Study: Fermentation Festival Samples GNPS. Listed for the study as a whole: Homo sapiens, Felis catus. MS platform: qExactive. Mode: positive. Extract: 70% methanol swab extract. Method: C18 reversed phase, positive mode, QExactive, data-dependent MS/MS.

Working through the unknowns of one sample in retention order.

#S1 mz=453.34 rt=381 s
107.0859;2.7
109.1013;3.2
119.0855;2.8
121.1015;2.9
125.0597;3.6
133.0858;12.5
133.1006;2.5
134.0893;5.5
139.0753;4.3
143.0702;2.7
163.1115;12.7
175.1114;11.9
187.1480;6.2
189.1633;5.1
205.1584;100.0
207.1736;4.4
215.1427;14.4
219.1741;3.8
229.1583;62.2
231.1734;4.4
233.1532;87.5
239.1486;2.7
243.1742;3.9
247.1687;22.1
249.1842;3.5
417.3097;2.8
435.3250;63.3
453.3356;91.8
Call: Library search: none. No confident formula. Low-mass fragments fit 163.1115 C11H15O+, 133.0858 C6H13O3+.

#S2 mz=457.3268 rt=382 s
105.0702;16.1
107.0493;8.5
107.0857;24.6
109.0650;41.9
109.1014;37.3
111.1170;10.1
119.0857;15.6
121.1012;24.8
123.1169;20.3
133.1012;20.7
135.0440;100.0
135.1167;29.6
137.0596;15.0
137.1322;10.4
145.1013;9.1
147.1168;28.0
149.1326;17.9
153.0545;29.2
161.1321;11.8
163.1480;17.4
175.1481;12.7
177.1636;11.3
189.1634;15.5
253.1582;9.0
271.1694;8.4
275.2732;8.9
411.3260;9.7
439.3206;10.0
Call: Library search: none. No confident formula. Low-mass fragments fit 153.0545 C8H9O3+, 147.1168 C11H15+, 135.1167 C10H15+, 109.1014 C8H13+, 109.0650 C7H9O+.

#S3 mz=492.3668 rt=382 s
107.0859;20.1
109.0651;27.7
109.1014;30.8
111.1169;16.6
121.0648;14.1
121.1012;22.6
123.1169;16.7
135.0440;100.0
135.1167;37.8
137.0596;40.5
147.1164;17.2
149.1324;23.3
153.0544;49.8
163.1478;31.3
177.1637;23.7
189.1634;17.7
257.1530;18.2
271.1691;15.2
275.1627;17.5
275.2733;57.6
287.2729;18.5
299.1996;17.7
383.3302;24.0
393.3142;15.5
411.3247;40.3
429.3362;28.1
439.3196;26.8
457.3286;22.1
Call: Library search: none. No confident formula. Low-mass fragments fit 163.1478 C12H19+, 153.0544 C8H9O3+, 135.1167 C10H15+, 109.1014 C8H13+, 109.0651 C7H9O+.

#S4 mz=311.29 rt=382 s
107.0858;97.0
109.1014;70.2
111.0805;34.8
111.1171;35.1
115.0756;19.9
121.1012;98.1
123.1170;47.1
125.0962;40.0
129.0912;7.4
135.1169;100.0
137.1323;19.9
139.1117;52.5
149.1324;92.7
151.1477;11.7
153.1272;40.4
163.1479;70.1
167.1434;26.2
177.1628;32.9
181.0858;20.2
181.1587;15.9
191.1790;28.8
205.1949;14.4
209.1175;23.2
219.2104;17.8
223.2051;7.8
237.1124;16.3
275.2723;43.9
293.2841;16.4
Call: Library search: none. No confident formula. Low-mass fragments fit 111.1171 C8H15+, 111.0805 C7H11O+, 109.1014 C8H13+, 107.0858 C8H11+.

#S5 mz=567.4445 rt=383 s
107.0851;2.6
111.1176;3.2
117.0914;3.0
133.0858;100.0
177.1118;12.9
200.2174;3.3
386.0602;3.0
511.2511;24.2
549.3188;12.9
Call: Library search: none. No confident formula. Low-mass fragments fit 133.0858 C6H13O3+. Possible markers: 133.0858 (polyethylene glycol unit).

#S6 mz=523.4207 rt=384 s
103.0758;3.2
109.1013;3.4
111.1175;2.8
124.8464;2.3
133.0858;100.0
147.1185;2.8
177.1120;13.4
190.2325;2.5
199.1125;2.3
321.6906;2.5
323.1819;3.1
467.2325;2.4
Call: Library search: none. No confident formula. Low-mass fragments fit 133.0858 C6H13O3+. Possible markers: 133.0858 (polyethylene glycol unit).

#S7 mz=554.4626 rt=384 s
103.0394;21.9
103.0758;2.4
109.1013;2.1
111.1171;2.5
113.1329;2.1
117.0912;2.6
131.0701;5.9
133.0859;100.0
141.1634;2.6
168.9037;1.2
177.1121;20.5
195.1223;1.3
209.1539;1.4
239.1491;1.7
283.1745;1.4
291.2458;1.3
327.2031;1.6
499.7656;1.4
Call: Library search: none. No confident formula. Low-mass fragments fit 133.0859 C6H13O3+, 131.0701 C6H11O3+, 103.0394 C4H7O3+. Possible markers: 133.0859 (polyethylene glycol unit).

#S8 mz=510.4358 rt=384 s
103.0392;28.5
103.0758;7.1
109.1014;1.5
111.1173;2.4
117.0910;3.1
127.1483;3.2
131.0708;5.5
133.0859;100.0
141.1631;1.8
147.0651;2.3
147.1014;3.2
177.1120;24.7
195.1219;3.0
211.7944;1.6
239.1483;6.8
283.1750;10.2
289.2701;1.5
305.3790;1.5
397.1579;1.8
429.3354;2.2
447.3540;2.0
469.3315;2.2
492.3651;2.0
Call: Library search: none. No confident formula. Low-mass fragments fit 133.0859 C6H13O3+, 131.0708 C6H11O3+, 103.0758 C5H11O2+, 103.0392 C4H7O3+. Possible markers: 133.0859 (polyethylene glycol unit).

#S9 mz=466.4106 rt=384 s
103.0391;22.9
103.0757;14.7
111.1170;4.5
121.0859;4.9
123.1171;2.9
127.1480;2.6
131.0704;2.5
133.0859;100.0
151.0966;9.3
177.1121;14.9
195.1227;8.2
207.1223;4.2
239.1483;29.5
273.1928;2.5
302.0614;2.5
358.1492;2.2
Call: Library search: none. No confident formula. Low-mass fragments fit 151.0966 C6H15O4+, 133.0859 C6H13O3+, 103.0757 C5H11O2+, 103.0391 C4H7O3+. Possible markers: 133.0859 (polyethylene glycol unit).

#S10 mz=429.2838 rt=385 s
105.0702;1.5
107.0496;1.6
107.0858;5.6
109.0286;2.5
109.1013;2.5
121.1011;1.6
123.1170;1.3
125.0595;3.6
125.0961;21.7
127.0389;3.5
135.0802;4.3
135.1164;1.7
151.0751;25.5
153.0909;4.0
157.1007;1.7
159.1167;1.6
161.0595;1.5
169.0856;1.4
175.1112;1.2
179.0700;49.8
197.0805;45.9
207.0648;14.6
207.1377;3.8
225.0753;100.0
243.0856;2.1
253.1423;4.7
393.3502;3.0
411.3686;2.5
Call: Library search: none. No confident formula. Low-mass fragments fit 125.0961 C8H13O+, 107.0858 C8H11+.

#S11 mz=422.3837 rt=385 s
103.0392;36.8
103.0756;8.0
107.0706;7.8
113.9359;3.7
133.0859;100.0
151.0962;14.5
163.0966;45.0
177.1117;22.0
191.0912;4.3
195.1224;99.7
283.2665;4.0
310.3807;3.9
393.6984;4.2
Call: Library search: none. No confident formula. Low-mass fragments fit 163.0966 C7H15O4+, 133.0859 C6H13O3+, 107.0706 C4H11O3+, 103.0756 C5H11O2+, 103.0392 C4H7O3+. Possible markers: 133.0859 (polyethylene glycol unit).

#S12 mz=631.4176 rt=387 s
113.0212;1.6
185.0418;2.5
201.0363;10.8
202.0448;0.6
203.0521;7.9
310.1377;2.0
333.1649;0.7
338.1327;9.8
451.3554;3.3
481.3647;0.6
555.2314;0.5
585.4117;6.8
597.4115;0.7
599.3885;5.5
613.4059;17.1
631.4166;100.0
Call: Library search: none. No confident formula.

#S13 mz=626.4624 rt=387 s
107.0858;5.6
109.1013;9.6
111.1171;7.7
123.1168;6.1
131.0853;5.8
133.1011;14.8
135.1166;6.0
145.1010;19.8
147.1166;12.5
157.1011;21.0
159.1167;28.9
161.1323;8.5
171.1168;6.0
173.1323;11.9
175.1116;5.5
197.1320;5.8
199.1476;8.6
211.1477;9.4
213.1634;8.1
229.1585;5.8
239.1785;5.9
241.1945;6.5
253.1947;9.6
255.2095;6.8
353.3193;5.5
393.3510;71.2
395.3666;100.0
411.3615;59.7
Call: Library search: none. No confident formula. Low-mass fragments fit 159.1167 C12H15+, 157.1011 C12H13+, 147.1166 C11H15+, 145.1010 C11H13+, 133.1011 C10H13+.

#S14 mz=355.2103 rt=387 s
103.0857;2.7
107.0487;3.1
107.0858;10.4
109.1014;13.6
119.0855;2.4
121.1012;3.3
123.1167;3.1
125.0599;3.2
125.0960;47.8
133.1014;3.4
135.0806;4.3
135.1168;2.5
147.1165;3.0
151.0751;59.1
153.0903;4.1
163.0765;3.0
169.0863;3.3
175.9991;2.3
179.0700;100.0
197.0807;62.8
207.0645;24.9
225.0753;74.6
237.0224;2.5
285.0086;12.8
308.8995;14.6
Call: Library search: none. No confident formula. Low-mass fragments fit 125.0960 C8H13O+, 109.1014 C8H13+, 107.0858 C8H11+.

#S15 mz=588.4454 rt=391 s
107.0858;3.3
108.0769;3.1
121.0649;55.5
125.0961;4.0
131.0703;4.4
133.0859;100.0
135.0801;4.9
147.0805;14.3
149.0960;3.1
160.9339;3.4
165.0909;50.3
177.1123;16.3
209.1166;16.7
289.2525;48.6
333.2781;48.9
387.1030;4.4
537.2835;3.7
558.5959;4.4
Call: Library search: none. No confident formula. Low-mass fragments fit 133.0859 C6H13O3+, 121.0649 C8H9O+. Possible markers: 133.0859 (polyethylene glycol unit).

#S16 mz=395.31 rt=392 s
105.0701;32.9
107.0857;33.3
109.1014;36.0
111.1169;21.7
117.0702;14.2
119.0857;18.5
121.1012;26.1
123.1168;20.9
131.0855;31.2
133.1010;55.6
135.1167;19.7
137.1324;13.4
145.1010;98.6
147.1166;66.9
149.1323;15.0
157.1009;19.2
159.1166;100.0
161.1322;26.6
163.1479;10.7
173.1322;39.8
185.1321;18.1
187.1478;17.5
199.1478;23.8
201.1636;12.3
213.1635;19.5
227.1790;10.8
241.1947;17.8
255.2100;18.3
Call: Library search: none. No confident formula. Low-mass fragments fit 173.1322 C13H17+, 159.1166 C12H15+, 147.1166 C11H15+, 145.1010 C11H13+, 133.1010 C10H13+.

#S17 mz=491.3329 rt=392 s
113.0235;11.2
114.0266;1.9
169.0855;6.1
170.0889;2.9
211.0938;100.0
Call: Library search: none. No confident formula. Low-mass fragments fit 113.0235 C5H5O3+.

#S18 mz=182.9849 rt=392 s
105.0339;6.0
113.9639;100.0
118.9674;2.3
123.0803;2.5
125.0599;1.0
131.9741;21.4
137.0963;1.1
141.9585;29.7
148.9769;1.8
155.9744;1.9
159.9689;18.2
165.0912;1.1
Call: Reads as inorganic or metal-containing ion.

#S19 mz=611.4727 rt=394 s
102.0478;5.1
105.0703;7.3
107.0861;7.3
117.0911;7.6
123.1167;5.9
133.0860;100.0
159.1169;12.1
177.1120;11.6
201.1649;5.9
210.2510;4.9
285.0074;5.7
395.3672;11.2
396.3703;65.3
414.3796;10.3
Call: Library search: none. No confident formula. Low-mass fragments fit 159.1169 C12H15+, 133.0860 C6H13O3+, 123.1167 C9H15+, 117.0911 C6H13O2+, 105.0703 C8H9+. Possible markers: 133.0860 (polyethylene glycol unit).
